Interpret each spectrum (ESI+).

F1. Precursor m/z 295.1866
m/z: 57.0702; rel: 0.02; ann: C4H9+ | m/z: 67.0544; rel: 0.02; ann: C5H7+ | m/z: 69.0700; rel: 0.02; ann: C5H9+ | m/z: 81.0697; rel: 0.04; ann: C6H9+ | m/z: 83.0855; rel: 0.02; ann: C6H11+ | m/z: 93.0700; rel: 0.01; ann: C7H9+
m/z: 95.0856; rel: 0.07; ann: C7H11+ | m/z: 97.1011; rel: 0.02; ann: C7H13+ (loss of C8H15NaO4) | m/z: 107.0852; rel: 0.02; ann: C8H11+ (loss of C7H17NaO4) | m/z: 109.1013; rel: 0.06; ann: C8H13+ (loss of C7H15NaO4) | m/z: 111.0804; rel: 0.02; ann: C7H11O+ (loss of C8H17NaO3) | m/z: 119.0848; rel: 0.03; ann: C9H11+ (loss of C6H17NaO4)
m/z: 121.1010; rel: 0.05; ann: C9H13+ (loss of C6H15NaO4) | m/z: 123.0801; rel: 0.02; ann: C8H11O+ (loss of C7H17NaO3) | m/z: 130.0653; rel: 0.02 | m/z: 132.0808; rel: 0.17 | m/z: 133.1016; rel: 0.02; ann: C10H13+ (loss of C5H15NaO4) | m/z: 135.1169; rel: 0.06; ann: C10H15+ (loss of C5H13NaO4)
m/z: 137.0959; rel: 0.05; ann: C9H13O+ (loss of C6H15NaO3) | m/z: 145.1019; rel: 0.01; ann: C11H13+ (loss of C4H15NaO4) | m/z: 147.1166; rel: 0.02; ann: C11H15+ (loss of C4H13NaO4) | m/z: 148.0759; rel: 0.14 | m/z: 149.0955; rel: 0.01; ann: C10H13O+ (loss of C5H15NaO3) | m/z: 149.1327; rel: 0.01; ann: C11H17+ (loss of C4H11NaO4)
m/z: 161.1328; rel: 0.04; ann: C12H17+ (loss of C3H11NaO4) | m/z: 168.1020; rel: 0.02 | m/z: 175.1491; rel: 0.02 | m/z: 203.0582; rel: 0.01 | m/z: 212.9762; rel: 0.04 | m/z: 230.9862; rel: 0.02
m/z: 231.1742; rel: 0.01 | m/z: 251.1614; rel: 0.02; ann: C13H24NaO3+ (loss of C2H4O) | m/z: 259.1685; rel: 0.02 | m/z: 277.1802; rel: 0.02 | m/z: 277.2141; rel: 0.02 | m/z: 295.1875; rel: 1.00; ann: precursor
Annotation?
Tentative composition C15H28NaO4+. Another ion of the same compound would help confirm this. RT 5.0 min.

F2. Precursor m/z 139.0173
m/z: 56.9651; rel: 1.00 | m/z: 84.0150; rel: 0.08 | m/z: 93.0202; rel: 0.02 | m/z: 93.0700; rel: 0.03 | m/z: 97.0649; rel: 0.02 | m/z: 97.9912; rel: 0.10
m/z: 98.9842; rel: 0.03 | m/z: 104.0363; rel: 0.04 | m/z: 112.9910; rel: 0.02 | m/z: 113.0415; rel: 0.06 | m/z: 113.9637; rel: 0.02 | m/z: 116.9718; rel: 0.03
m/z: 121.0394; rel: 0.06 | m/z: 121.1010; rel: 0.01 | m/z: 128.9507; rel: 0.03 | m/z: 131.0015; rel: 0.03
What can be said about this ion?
Reads as calcium adduct ion (CaC4H7N2O+). RT 5.0 min.

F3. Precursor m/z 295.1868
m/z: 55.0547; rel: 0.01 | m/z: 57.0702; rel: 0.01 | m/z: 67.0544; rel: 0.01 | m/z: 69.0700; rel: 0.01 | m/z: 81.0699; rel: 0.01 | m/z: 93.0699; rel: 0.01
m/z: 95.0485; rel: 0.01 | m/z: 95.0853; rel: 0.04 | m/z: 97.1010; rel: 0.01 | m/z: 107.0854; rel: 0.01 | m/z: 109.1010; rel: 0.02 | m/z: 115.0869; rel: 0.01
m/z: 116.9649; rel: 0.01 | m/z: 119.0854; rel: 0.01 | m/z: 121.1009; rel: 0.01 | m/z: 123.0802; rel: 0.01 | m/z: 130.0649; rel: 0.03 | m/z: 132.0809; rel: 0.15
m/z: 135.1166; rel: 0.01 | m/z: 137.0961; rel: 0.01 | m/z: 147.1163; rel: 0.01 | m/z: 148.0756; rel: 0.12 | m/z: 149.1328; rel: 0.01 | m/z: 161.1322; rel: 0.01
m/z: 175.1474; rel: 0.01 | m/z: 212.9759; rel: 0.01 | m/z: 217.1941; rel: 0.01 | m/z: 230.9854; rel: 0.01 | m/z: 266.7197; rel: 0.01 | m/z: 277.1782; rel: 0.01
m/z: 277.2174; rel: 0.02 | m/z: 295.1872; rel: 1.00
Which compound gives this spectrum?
Tentative composition C15H28NaO4+. Another ion of the same compound would help confirm this. RT 5.1 min.

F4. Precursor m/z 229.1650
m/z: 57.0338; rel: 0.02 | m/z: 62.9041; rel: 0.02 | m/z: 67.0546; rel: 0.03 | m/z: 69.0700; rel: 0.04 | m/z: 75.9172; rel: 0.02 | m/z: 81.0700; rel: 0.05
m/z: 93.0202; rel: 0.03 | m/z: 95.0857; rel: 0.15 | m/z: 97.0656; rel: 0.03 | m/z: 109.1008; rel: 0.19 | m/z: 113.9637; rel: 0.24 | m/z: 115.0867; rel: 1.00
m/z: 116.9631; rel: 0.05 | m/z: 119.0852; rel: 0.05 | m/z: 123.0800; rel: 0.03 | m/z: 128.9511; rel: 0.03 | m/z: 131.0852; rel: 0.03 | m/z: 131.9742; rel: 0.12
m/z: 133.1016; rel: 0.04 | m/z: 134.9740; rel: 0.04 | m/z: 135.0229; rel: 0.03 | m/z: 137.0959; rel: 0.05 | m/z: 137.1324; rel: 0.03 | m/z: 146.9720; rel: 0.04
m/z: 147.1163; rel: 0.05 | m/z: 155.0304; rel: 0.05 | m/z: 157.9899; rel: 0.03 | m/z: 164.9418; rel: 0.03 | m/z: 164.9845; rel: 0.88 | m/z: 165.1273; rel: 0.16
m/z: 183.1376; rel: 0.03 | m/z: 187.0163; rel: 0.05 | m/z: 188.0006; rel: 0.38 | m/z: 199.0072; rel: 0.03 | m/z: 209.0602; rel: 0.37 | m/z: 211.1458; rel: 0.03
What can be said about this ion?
The ion is C10H21N4O2+. This scan alone may not settle the call. RT 5.0 min.

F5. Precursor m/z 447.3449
m/z: 81.0700; rel: 0.42; ann: C6H9+ | m/z: 93.0700; rel: 0.18; ann: C7H9+ | m/z: 95.0855; rel: 0.67; ann: C7H11+ | m/z: 107.0855; rel: 0.51; ann: C8H11+ | m/z: 109.1013; rel: 0.76; ann: C8H13+ | m/z: 111.0441; rel: 0.69; ann: C6H7O2+
m/z: 119.0858; rel: 0.24; ann: C9H11+ | m/z: 121.1012; rel: 0.52; ann: C9H13+ | m/z: 123.1164; rel: 0.21; ann: C9H15+ | m/z: 126.0911; rel: 0.43 | m/z: 131.0853; rel: 0.22; ann: C10H11+ | m/z: 133.1012; rel: 0.20; ann: C10H13+
m/z: 135.1168; rel: 0.24; ann: C10H15+ | m/z: 139.0756; rel: 0.44; ann: C8H11O2+ | m/z: 145.1011; rel: 0.52; ann: C11H13+ | m/z: 147.1169; rel: 0.51; ann: C11H15+ | m/z: 149.1323; rel: 0.17; ann: C11H17+ | m/z: 157.1008; rel: 0.19; ann: C12H13+
m/z: 159.1164; rel: 0.82; ann: C12H15+ | m/z: 161.1327; rel: 0.49; ann: C12H17+ | m/z: 163.1482; rel: 0.19; ann: C12H19+ | m/z: 171.1168; rel: 0.20; ann: C13H15+ | m/z: 173.1323; rel: 0.41; ann: C13H17+ | m/z: 185.1318; rel: 0.22; ann: C14H17+
m/z: 187.1480; rel: 0.25; ann: C14H19+ | m/z: 199.1484; rel: 0.23; ann: C15H19+ | m/z: 201.1634; rel: 0.21; ann: C15H21+ | m/z: 213.1637; rel: 0.48; ann: C16H21+ | m/z: 215.1780; rel: 0.17 | m/z: 225.1634; rel: 0.21; ann: C17H21+
m/z: 227.1782; rel: 0.18 | m/z: 255.2101; rel: 0.25; ann: C19H27+ (loss of C9H20O4) | m/z: 375.2661; rel: 0.43 | m/z: 393.2782; rel: 0.75 | m/z: 411.2903; rel: 0.74 | m/z: 429.3017; rel: 1.00
Identity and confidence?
Tentative composition C28H47O4+. RT 5.1 min.

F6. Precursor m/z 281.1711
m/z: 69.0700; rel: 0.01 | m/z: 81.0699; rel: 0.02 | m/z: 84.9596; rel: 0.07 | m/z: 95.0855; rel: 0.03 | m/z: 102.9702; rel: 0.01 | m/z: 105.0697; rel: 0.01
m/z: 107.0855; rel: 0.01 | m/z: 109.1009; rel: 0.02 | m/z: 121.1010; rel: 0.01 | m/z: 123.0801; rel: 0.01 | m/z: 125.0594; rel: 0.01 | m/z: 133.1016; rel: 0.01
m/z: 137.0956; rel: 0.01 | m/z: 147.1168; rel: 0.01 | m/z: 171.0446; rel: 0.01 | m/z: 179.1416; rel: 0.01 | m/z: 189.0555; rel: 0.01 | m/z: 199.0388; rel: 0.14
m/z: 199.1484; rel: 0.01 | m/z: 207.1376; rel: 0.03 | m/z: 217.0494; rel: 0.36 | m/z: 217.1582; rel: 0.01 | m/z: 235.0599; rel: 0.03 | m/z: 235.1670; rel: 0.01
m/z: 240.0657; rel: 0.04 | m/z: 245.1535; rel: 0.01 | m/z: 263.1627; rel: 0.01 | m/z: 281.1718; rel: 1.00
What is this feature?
Tentative composition C14H26NaO4+. Another ion of the same compound would help confirm this. RT 5.0 min.

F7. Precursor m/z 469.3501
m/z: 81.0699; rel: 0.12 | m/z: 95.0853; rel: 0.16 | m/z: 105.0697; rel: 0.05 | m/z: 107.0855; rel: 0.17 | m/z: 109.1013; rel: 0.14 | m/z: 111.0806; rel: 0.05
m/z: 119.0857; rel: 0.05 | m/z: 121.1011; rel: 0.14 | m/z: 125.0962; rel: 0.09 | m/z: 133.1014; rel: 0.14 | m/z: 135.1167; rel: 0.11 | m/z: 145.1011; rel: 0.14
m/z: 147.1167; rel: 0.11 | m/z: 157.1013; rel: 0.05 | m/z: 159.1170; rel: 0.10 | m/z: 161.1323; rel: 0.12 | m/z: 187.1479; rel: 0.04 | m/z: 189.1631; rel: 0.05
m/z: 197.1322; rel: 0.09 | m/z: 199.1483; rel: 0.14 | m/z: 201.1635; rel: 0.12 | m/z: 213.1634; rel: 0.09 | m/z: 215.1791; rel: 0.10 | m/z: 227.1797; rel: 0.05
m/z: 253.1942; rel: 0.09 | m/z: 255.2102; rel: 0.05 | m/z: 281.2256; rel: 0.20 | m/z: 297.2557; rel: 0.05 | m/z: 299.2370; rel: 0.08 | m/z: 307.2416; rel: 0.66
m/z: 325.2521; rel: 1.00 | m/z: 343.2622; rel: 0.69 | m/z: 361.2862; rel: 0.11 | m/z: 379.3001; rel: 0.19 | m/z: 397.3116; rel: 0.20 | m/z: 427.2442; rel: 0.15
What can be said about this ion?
The ion is C27H49O6+. Much of the strong signal is not assigned to this ion. RT 5.1 min.

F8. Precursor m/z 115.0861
m/z: 56.0498; rel: 0.03; ann: C3H6N+ (loss of C2H5NO) | m/z: 58.0654; rel: 0.21; ann: C3H8N+ (loss of C2H3NO) | m/z: 87.0916; rel: 0.14; ann: C4H11N2+ (loss of CO) | m/z: 115.0865; rel: 1.00; ann: precursor
Annotation?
[M+H]+ of C5H10N2O; best candidate, uncertain: 1,3-Dimethyl-2-imidazolidinone, CN1CCN(C)C1=O. RT 5.1 min.
Ranked candidates for C5H10N2O [M+H]+: 1,3-Dimethyl-2-imidazolidinone, CN1CCN(C)C1=O, p=0.68; 1-methylpiperazin-2-one, CN1CCNCC1=O, p=0.07; not listed, p=0.25

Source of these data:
Sample origin: Felis chaus
MS platform: Q Exactive
Study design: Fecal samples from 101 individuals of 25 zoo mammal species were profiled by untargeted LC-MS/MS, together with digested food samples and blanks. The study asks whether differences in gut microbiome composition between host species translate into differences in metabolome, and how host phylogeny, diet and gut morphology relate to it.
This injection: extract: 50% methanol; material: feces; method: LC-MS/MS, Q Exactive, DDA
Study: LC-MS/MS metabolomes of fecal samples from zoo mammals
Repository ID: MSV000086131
